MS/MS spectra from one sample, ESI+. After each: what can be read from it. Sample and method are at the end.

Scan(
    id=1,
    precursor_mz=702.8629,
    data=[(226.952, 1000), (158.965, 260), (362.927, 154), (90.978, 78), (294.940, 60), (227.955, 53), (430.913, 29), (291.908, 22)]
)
Reads as salt cluster ion (C7H14O21P2Na9+). Elutes at 790 s.

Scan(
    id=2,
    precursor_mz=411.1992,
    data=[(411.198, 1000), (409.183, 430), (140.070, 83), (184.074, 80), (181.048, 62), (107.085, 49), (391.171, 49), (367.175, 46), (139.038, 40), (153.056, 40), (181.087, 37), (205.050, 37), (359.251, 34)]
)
Tentative formulas, best first: C16H31N2O10+ 0.20. Elutes at 207 s.

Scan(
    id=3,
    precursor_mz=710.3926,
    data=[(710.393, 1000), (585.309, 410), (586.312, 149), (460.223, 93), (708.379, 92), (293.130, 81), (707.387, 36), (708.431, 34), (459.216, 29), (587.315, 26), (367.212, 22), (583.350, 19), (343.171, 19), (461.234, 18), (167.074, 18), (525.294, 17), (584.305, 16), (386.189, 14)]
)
Tentative formulas, best first: C40H56NO10+ 0.09. Elutes at 306 s.

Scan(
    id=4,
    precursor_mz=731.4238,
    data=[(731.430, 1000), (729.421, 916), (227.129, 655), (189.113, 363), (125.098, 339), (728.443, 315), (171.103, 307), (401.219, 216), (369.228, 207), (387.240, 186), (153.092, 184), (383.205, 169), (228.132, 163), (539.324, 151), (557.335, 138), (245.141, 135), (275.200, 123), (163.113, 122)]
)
Unknown. Elutes at 425 s.

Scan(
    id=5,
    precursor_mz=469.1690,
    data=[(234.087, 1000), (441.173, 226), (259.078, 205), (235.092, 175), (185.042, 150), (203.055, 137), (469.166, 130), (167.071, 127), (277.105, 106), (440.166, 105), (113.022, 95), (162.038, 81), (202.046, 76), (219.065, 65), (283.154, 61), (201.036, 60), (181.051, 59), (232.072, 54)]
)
Ion C20H30NaO11+, likely [M+Na]+ of C20H30O11; structure open. Elutes at 204 s.
Annotated peaks: 113.022 C3H6NaO3+; 181.051 C9H9O4+; 259.078 C9H16NaO7+; 277.105 C13H18NaO5+ loss of C7H12O6; 441.173 C19H30NaO10+ loss of CO; 469.166 precursor
Structure candidates for C20H30O11 [M+Na]+, most likely first: COc1cc(C=CCO)cc(OC)c1OC(CO)COC1OC(CO)C(O)C(O)C1O, p=41%; not listed, p=59%

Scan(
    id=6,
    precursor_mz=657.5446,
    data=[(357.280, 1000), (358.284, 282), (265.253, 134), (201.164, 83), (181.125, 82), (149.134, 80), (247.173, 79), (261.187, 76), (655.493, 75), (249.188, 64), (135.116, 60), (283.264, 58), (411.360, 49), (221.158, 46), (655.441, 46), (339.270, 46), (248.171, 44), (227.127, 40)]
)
Ion C42H73O5+, likely [M+H]+ of C42H72O5; structure open. Class: Steroids and steroid derivatives. Elutes at 611 s.
Annotated peaks: 149.134 C11H17+; 181.125 C11H17O2+; 201.164 C15H21+; 227.127 C12H19O4+; 247.173 C16H23O2+; 249.188 C16H25O2+; 261.187 C17H25O2+; 265.253 C18H33O+; 283.264 C18H35O2+; 339.270 C24H35O+; 357.280 C24H37O2+; 411.360 C29H47O+
Structure candidates for C42H72O5 [M+H]+, most likely first: CCCCCCCCC=CCCCCCCCC(=O)OC1CCC2(C)C(CCC3C2CC(O)C2(C)C(C(C)CCC(=O)O)CCC32)C1, p=30%; CCCCCCCCC=CCCCCCCCC(=O)OC1CCC2(C)C(C1)CC(O)C1C2CCC2(C)C(C(C)CCC(=O)O)CCC12 (in silico), p=7%; not listed, p=63%

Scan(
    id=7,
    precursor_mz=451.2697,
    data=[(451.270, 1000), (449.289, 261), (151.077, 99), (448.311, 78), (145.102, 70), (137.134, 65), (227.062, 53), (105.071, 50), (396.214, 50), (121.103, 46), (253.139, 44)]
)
Fragments with one fitting formula: 121.103 C9H13+, 105.071 C8H9+. Elutes at 491 s.

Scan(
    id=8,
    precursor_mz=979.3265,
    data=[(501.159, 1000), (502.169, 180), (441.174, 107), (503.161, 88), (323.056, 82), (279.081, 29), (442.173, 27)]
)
Ion formula C40H60NaO26+; adduct and structure open. A better scan would help confirm this. Elutes at 191 s.

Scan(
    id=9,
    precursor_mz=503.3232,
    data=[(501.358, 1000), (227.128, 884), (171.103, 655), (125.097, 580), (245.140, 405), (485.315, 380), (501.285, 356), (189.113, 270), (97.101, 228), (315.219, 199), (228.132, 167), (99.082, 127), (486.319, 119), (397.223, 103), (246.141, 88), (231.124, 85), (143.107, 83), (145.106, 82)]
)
Losses from the precursor: H2O to 485.315. Fragments with one fitting formula: 97.101 C7H13+. Elutes at 437 s.

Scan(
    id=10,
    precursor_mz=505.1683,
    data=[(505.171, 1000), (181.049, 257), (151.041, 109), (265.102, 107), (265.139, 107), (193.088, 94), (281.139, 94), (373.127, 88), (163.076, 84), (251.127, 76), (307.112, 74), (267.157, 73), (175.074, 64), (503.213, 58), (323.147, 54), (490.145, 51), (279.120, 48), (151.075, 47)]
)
Losses from the precursor: C5H8O4 to 373.127. Tentative formulas, best first: C20H29N2O13+ 0.23. Elutes at 209 s.

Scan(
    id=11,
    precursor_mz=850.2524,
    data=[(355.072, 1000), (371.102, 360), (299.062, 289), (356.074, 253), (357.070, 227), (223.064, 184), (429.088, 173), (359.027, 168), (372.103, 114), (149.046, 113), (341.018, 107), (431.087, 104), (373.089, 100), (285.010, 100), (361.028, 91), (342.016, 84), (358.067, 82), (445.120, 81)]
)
Likely siloxane background ion. Elutes at 663 s.

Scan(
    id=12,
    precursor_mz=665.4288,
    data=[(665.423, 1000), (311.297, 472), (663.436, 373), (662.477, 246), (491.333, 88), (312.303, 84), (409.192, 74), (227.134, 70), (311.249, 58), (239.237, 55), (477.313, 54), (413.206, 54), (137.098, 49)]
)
Best ion formula, uncertain: C35H62NaO10+. Another ion of the same compound would help confirm this. Elutes at 558 s.

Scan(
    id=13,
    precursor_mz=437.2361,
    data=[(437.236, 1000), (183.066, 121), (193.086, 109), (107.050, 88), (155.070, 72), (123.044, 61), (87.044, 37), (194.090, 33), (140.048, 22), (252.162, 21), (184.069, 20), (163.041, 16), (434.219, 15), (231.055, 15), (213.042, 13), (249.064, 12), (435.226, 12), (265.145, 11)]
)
[M+Na]+ of C18H38O10, probably Nonaethylene glycol, OCCOCCOCCOCCOCCOCCOCCOCCOCCO. Another ion of the same compound would help confirm this. Elutes at 214 s.
Annotated peaks: 87.044 C4H7O2+; 107.050 C7H7O+; 123.044 C7H7O2+; 163.041 C9H7O3+; 265.145 C15H21O4+ loss of C3H17NaO6; 437.236 precursor

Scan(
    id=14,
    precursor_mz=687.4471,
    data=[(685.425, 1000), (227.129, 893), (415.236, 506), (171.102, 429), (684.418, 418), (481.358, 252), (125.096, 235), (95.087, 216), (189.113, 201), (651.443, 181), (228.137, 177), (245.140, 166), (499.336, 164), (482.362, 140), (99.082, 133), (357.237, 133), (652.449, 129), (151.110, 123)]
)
Fragments with one fitting formula: 95.087 C7H11+. Elutes at 490 s.

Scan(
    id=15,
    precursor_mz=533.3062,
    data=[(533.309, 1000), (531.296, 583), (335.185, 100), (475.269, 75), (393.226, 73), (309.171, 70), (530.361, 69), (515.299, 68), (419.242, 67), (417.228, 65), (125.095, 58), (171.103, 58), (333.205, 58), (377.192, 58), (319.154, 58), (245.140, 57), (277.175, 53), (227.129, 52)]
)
Losses from the precursor: H2O to 515.299. Tentative formulas, best first: C30H46O6P+ 0.55; C29H45N2O5S+ 0.24; C25H45N2O10+ 0.09. If right, neutral C30H45O6P, [M+H]+. Assuming C30H46O6P+: assigned ions: 515.299 C30H44O5P+, 475.269 C27H40O5P+, 377.192 C21H30O4P+, 171.103 C9H15O3+, 125.095 C8H13O+. Elutes at 342 s.

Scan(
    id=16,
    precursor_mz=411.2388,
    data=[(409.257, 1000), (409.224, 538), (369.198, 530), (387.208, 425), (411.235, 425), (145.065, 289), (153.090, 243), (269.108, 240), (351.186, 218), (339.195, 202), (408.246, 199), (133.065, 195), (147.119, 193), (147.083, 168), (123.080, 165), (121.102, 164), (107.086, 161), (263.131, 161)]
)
Unknown. Elutes at 313 s.

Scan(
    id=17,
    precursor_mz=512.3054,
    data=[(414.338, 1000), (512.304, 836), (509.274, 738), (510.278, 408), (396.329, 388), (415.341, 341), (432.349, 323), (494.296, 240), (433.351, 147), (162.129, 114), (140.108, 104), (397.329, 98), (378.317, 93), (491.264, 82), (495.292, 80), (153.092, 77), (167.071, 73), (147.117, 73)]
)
Best ion formula, uncertain: C27H46NO6S+. Elutes at 276 s.
Annotated peaks: 140.108 C8H14NO+; 147.117 C11H15+; 153.092 C9H13O2+; 162.129 C11H16N+; 167.071 C9H11O3+; 396.329 C24H46NOS+ loss of C3O5; 414.338 C27H44NO2+ loss of H2O4S; 432.349 C27H46NO3+ loss of SO3; 494.296 C27H44NO5S+ loss of H2O; 512.304 precursor

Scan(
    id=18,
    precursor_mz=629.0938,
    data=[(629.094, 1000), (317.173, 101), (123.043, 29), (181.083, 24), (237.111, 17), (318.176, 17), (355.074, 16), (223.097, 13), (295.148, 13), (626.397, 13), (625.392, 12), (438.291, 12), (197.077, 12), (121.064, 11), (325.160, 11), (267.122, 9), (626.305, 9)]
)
Tentative formulas, best first: C24H25N2O16S+ 0.16. Elutes at 674 s.

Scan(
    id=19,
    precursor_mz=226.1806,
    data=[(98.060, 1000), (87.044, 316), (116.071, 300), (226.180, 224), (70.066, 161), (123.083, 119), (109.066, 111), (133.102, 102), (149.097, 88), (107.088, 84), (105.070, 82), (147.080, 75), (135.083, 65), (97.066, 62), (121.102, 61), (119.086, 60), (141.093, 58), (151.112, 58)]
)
Ion C13H24NO2+, likely [M+H]+ of C13H23NO2; structure open. Elutes at 225 s.
Annotated peaks: 70.066 C4H8N+ loss of C9H16O2; 87.044 C4H7O2+ loss of C9H17N; 97.066 C6H9O+ loss of C7H15NO; 98.060 C5H8NO+ loss of C8H16O; 105.070 C8H9+ loss of C5H15NO2; 109.066 C7H9O+ loss of C6H15NO; 116.071 C5H10NO2+ loss of C8H14; 119.086 C9H11+ loss of C4H13NO2; 121.102 C9H13+ loss of C4H11NO2; 123.083 C8H11O+ loss of C5H13NO; 133.102 C10H13+ loss of C3H11NO2; 141.093 C8H13O2+ loss of C5H11N; 149.097 C10H13O+ loss of C3H11NO; 151.112 C10H15O+ loss of C3H9NO; 226.180 precursor

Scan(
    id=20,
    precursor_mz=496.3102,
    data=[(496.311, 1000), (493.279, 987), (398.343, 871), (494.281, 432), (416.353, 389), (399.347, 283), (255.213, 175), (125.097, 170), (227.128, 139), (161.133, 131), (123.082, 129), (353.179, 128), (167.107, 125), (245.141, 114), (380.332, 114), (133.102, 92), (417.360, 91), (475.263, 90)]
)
Best ion formula, uncertain: C27H46NO5S+. Elutes at 298 s.
Annotated peaks: 123.082 C8H11O+; 125.097 C8H13O+; 133.102 C10H13+; 161.133 C12H17+; 167.107 C10H15O2+; 227.128 C12H19O4+; 245.141 C12H21O5+; 353.179 C19H29O4S+ loss of C8H17NO; 398.343 C27H44NO+ loss of H2O4S; 416.353 C27H46NO2+ loss of SO3; 496.311 precursor

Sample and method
Sample origin: Homo sapiens
Mass spectrometer: maXis
Preparation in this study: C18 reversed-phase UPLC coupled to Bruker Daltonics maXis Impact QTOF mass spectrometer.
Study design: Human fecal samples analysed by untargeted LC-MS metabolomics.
Material: feces
Method: C18 reversed-phase UPLC, Bruker maXis Impact QTOF
Title: ONR - Human- QTOF
Accession: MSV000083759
